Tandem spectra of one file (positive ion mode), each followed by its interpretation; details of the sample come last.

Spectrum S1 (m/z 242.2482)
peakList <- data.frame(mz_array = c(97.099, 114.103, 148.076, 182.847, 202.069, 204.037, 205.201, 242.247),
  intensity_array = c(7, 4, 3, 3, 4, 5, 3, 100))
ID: The ion is C15H32NO+. A better scan would help confirm this. RT 444 s.

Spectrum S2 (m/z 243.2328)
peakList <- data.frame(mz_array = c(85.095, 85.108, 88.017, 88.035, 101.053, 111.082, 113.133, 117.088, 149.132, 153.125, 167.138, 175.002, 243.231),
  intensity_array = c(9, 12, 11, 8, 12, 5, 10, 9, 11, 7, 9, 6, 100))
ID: The ion is C15H31O2+. A better scan would help confirm this. RT 425 s.

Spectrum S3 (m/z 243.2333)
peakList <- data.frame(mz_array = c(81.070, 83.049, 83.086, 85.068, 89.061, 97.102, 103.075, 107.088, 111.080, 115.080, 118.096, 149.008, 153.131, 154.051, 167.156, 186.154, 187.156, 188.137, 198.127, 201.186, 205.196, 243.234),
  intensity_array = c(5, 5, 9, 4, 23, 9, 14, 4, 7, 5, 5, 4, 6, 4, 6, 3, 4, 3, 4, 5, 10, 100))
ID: Likely formula C15H30O2 ([M+H]+, ion C15H31O2+). RT 430 s.
Candidates for C15H30O2 [M+H]+, with the chance of each: Methyl tetradecanoate, CCCCCCCCCCCCCC(=O)OC 0.25 | Pentadecanoic acid, CCCCCCCCCCCCCCC(=O)O 0.12 | 6,12-dimethyltridecanoic acid, CC(C)CCCCCC(C)CCCCC(=O)O 0.06 | other 0.57
Peaks: 81.070 = C6H9+ | 83.049 = C5H7O+ | 83.086 = C6H11+ | 97.102 = C7H13+ | 103.075 = C5H11O2+ | 111.080 = C7H11O+ | 201.186 = C12H25O2+ (C3H6 lost) | 243.234 = precursor

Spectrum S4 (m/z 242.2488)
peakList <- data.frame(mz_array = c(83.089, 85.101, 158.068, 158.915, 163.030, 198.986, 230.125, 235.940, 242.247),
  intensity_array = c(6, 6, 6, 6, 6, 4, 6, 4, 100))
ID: Ion formula probably C15H32NO+. A better scan would help confirm this. RT 445 s.

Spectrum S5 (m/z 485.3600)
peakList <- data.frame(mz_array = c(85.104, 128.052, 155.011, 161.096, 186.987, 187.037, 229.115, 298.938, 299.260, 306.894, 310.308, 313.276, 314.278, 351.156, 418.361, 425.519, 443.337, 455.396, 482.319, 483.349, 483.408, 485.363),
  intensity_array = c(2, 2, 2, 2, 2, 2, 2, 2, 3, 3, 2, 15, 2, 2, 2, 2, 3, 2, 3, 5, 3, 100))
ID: Ion formula probably C31H49O4+. A better scan would help confirm this. RT 440 s.

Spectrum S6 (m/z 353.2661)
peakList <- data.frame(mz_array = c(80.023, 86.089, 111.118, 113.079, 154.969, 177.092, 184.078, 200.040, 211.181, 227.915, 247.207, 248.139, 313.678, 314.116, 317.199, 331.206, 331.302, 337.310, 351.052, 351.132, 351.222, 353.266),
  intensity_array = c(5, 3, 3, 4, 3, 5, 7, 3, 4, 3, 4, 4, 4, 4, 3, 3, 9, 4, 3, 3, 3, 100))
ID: Ion formula probably C21H37O4+. A better scan would help confirm this. RT 424 s.

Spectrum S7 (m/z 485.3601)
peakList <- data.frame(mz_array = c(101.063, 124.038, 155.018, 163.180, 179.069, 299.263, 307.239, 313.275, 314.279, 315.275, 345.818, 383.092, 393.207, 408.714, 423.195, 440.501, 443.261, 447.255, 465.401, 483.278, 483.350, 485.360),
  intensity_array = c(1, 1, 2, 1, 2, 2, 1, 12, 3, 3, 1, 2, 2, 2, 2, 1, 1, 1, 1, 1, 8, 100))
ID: Ion formula probably C31H49O4+. A better scan would help confirm this. RT 439 s.

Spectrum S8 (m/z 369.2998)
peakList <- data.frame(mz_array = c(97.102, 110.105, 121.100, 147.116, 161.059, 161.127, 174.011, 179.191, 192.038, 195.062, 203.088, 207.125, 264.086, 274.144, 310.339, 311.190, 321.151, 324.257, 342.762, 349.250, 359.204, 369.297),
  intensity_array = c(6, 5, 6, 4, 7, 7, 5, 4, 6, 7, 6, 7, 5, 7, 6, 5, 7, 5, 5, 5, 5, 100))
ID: Ion formula probably C22H41O4+. A better scan would help confirm this. RT 433 s.

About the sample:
Species: Homo sapiens
MS platform: impact
Run details: material: feces; clinical group: healthy; extract: ethanol-water (9:1); time: day 0; method: C18 reverse phase, ESI positive, Maxis Impact HD
Data set: Malawi Legume Study
Keywords: Stool, metabolomics
MassIVE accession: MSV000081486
